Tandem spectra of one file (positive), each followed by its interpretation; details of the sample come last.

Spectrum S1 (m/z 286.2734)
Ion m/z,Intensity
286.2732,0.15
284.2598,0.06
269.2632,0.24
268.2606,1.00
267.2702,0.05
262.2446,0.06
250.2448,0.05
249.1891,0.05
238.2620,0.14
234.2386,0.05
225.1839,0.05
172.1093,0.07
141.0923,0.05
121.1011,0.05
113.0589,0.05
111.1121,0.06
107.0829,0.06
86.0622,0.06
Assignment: Ion formula C17H36NO2+; adduct and structure open. This scan alone may not settle the call. Elutes at 318 s.

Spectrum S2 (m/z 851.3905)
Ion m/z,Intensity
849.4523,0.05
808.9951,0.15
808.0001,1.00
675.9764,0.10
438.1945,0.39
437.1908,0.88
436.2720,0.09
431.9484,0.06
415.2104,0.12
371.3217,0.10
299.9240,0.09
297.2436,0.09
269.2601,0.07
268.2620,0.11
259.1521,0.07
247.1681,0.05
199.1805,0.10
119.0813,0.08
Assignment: Tentative composition C48H60NaO12+. This scan alone may not settle the call. Elutes at 313 s.

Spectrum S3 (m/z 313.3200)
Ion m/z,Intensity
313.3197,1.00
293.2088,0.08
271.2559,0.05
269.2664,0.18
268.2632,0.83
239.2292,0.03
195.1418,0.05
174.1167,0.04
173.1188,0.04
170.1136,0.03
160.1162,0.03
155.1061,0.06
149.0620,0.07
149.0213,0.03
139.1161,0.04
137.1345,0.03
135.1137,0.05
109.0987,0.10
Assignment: Mass differences fit C2H7N to 268.2632. Likely formula C19H40N2O ([M+H]+, ion C19H41N2O+). Elutes at 323 s.
Chance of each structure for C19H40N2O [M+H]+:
  N-[3-(dimethylamino)propyl]tetradecanamide, CCCCCCCCCCCCCC(=O)NCCCN(C)C, p=0.15
  N-[2-(dimethylamino)ethyl]pentadecanamide, CCCCCCCCCCCCCCC(=O)NCCN(C)C, p=0.03
  other, p=0.82

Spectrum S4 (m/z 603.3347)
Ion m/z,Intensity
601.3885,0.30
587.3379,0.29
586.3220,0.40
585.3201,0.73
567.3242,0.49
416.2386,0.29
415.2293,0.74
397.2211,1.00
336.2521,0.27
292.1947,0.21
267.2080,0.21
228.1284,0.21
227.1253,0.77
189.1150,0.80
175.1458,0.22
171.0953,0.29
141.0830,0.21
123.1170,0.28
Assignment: Ion formula C30H51O12+; adduct and structure open. This scan alone may not settle the call. Some main peaks are unassigned, so the spectrum may be mixed. Elutes at 316 s.

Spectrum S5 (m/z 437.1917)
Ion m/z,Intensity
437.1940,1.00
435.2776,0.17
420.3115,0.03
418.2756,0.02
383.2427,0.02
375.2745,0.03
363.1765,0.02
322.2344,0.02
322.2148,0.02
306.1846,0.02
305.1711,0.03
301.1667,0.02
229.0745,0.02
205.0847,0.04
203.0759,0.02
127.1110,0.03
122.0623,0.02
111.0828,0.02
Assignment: Tentative composition C24H30NaO6+. This scan alone may not settle the call. Elutes at 313 s.

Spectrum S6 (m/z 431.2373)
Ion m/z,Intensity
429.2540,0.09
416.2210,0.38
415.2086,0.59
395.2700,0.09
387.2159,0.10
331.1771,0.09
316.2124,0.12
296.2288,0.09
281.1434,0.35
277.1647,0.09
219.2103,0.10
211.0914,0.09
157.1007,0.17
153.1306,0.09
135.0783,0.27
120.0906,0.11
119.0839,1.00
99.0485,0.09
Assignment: Small ions: 157.1007 C12H13+. No formula scored well. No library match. Elutes at 312 s.

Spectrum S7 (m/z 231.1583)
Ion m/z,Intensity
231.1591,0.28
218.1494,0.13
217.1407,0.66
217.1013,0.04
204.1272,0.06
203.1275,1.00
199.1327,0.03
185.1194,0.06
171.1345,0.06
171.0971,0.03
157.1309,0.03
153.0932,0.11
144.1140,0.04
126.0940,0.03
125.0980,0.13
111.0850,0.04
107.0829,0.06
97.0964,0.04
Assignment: Mass differences fit C2H4 to 203.1275. Likely formula C12H22O4 ([M+H]+, ion C12H23O4+). This scan alone may not settle the call. Elutes at 318 s.
Chance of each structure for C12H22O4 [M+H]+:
  9-O-ethyl 1-O-methyl nonanedioate, CCOC(=O)CCCCCCCC(=O)OC, p=0.31
  10-ethoxy-10-oxodecanoic acid, CCOC(=O)CCCCCCCCC(=O)O, p=0.12
  ethyl 8-acetyloxyoctanoate, CCOC(=O)CCCCCCCOC(C)=O, p=0.03
  ethyl 5-acetyloxyoctanoate, CCCC(CCCC(=O)OCC)OC(C)=O, p=0.03
  other, p=0.51

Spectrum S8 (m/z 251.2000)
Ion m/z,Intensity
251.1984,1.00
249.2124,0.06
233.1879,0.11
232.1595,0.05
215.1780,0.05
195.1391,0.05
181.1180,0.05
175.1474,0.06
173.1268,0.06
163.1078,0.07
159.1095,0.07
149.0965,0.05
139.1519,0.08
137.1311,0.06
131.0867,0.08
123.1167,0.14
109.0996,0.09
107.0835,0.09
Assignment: Mass differences fit 2 H2O to 215.1780. Main product ions: 233.1879 C16H25O+, 175.1474 C13H19+, 149.0965 C10H13O+, 137.1311 C10H17+, 131.0867 C10H11+, 123.1167 C9H15+. Likely formula C16H26O2 ([M+H]+, ion C16H27O2+). Elutes at 321 s.

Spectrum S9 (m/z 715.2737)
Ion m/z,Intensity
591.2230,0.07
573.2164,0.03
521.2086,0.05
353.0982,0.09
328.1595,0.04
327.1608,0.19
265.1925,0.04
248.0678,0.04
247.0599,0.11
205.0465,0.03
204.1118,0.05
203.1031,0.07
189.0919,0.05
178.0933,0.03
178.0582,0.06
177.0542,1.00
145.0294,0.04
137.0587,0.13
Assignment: Main product ions: 327.1608 C20H23O4+, 247.0599 C13H11O5+, 177.0542 C10H9O3+, 137.0587 C8H9O2+. Likely COc1cc(C=CC(=O)OCC(Cc2ccc(O)c(OC)c2)C(COC(=O)C=Cc2ccc(O)c(OC)c2)Cc2ccc(O)c(OC)c2)ccc1O (C40H42O12, [M+H]+). Elutes at 318 s.
Chance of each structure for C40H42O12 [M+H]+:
  COc1cc(C=CC(=O)OCC(Cc2ccc(O)c(OC)c2)C(COC(=O)C=Cc2ccc(O)c(OC)c2)Cc2ccc(O)c(OC)c2)ccc1O, p=0.71
  COc1ccc(C=CC(=O)OCC(Cc2ccc(O)c(OC)c2)C(COC(=O)C=Cc2ccc(O)c(OC)c2)Cc2ccc(O)c(OC)c2)cc1O, p=0.04
  other, p=0.25

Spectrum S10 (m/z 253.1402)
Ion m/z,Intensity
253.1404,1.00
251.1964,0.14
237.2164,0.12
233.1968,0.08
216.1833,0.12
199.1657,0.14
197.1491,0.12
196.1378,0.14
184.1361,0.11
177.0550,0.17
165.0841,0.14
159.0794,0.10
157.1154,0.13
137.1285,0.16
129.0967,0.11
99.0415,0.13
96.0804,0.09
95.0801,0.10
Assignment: Tentative composition C12H22NaO4+. This scan alone may not settle the call. Elutes at 320 s.

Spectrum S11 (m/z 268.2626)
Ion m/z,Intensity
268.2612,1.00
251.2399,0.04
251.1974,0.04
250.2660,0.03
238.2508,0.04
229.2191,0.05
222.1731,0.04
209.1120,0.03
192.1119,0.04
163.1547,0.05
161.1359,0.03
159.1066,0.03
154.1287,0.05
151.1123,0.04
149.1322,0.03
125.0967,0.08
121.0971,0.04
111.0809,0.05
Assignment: Mass differences fit CH2O to 238.2508. Peaks explained: 238.2508 C16H32N+, 125.0967 C8H13O+, 111.0809 C7H11O+. Tentative composition C17H34NO+. Elutes at 317 s.

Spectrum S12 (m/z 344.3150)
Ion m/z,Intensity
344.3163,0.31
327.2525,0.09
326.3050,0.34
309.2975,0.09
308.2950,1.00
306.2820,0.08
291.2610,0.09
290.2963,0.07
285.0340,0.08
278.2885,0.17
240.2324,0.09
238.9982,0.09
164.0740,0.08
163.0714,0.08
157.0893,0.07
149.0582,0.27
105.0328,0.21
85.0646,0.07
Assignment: Mass differences fit H2O to 326.3050, 2 H2O to 308.2950. Fragments: 326.3050 C20H40NO2+, 308.2950 C20H38NO+, 240.2324 C15H30NO+, 85.0646 C5H9O+. Likely formula C20H41NO3 ([M+H]+, ion C20H42NO3+). Elutes at 329 s.

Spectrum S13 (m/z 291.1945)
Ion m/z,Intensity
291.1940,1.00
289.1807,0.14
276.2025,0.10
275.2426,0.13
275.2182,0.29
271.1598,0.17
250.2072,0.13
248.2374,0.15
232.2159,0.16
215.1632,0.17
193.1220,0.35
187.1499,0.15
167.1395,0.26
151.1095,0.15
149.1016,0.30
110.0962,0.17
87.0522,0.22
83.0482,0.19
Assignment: Tentative composition C18H27O3+. Another ion of the same compound would help confirm this. Elutes at 322 s.

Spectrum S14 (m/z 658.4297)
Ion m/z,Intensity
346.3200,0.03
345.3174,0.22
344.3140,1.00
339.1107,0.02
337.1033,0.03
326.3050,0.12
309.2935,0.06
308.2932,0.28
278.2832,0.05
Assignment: Formula candidates: C38H60NO8+ (score 0.31, explains 92%). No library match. Elutes at 327 s.

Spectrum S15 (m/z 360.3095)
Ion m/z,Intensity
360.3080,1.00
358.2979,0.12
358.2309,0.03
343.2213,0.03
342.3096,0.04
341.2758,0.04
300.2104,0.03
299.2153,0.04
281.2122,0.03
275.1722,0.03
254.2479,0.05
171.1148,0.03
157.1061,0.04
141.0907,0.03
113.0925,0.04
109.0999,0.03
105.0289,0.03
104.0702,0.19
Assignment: Fragment formulas: 254.2479 C16H32NO+, 141.0907 C8H13O2+, 104.0702 C4H10NO2+. Tentative composition C20H42NO4+. Elutes at 313 s.

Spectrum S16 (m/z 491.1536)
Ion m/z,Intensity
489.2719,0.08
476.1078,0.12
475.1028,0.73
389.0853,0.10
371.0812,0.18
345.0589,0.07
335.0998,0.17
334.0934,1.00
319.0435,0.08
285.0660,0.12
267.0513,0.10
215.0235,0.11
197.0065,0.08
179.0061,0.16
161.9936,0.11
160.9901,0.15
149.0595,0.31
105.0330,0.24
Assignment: Tentative composition C24H27O11+. This scan alone may not settle the call. Some main peaks are unassigned, so the spectrum may be mixed. Elutes at 327 s.

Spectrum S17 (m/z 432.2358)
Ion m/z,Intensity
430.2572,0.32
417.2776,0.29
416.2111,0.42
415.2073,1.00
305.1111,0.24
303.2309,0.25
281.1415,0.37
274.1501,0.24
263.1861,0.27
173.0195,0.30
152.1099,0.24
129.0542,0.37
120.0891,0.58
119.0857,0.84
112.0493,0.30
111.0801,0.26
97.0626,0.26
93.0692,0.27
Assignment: Mass differences fit NH3 to 415.2073. Ion formula C24H34NO6+; adduct and structure open. This scan alone may not settle the call. Elutes at 315 s.

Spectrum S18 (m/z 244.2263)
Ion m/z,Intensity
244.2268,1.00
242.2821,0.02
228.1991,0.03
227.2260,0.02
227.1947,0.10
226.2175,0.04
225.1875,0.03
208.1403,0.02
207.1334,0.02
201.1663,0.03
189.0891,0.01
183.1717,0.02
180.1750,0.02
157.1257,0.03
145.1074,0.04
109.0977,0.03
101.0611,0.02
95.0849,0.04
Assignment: Peaks explained: 226.2175 C14H28NO+, 180.1750 C12H22N+, 95.0849 C7H11+. Tentative composition C14H30NO2+. Elutes at 321 s.

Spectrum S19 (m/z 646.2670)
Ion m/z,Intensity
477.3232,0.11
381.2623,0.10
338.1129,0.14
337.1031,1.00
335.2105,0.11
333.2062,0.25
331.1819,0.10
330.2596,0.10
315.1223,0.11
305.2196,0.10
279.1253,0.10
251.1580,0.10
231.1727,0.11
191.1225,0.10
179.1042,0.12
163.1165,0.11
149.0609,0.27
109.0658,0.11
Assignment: Small ions: 109.0658 C7H9O+. No formula scored well. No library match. Elutes at 330 s.

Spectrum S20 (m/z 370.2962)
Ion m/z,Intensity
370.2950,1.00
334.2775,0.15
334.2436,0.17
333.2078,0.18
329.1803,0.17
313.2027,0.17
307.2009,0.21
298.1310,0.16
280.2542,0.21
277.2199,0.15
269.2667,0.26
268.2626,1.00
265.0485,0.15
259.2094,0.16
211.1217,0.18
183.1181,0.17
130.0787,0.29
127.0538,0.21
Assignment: Ion formula C21H40NO4+; adduct and structure open. This scan alone may not settle the call. Elutes at 324 s.

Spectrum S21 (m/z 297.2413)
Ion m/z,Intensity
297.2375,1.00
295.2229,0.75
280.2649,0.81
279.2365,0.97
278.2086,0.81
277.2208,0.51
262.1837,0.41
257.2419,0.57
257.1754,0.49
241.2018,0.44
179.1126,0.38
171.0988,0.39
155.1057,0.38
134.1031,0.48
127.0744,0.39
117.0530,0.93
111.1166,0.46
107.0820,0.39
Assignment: Small ions: 111.1166 C8H15+. No formula scored well. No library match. Elutes at 315 s.

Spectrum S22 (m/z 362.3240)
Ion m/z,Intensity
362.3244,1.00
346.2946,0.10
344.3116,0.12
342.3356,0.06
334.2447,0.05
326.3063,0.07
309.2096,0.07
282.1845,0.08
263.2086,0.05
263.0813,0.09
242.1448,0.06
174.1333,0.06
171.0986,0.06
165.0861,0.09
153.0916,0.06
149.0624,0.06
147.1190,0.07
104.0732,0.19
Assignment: Mass differences fit H2O to 344.3116. Tentative composition C20H44NO4+. This scan alone may not settle the call. Elutes at 324 s.

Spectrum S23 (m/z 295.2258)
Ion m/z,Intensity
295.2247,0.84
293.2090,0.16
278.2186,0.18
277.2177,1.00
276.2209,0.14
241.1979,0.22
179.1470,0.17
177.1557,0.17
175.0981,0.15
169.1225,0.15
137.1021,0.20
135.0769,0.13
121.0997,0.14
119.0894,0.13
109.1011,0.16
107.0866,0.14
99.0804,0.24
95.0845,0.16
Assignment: Fragment formulas: 277.2177 C18H29O2+, 99.0804 C6H11O+. Ion formula C18H31O3+; adduct and structure open. Elutes at 320 s.

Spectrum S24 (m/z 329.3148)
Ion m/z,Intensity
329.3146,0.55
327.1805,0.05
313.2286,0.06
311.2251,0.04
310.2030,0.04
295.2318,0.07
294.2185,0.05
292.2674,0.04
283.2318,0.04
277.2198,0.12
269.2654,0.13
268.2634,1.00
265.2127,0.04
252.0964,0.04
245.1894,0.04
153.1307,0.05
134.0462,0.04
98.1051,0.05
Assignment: Likely formula C19H40N2O2 ([M+H]+, ion C19H41N2O2+). This scan alone may not settle the call. Elutes at 323 s.
Chance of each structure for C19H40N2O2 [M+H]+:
  N,N-dimethyl-3-(tetradecanoylamino)propan-1-amine oxide, CCCCCCCCCCCCCC(=O)NCCC[N+](C)(C)[O-], p=0.42
  other, p=0.58

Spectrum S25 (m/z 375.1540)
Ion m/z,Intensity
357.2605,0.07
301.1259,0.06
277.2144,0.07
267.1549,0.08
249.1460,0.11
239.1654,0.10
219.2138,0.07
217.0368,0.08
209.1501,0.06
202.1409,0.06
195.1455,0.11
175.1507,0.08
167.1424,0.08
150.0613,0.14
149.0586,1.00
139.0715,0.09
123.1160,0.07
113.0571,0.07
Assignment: Assigned ions: 149.0586 C9H9O2+, 139.0715 C3H11N2O4+. Tentative composition C19H23N2O6+. Elutes at 330 s.

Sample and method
Organism or sample type: Homo sapiens
Acquired on: maXis
Preparation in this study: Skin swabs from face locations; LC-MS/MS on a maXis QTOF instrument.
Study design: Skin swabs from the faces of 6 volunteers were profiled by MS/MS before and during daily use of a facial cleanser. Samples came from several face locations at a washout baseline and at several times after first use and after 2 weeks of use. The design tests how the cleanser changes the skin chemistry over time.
Sample metadata: material: facial skin swab; treatment: Colgate facial cleanser; time: day 1, 4 hours after first use
Project: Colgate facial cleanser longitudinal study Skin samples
Tags: Facial cleanser, skin, temporal
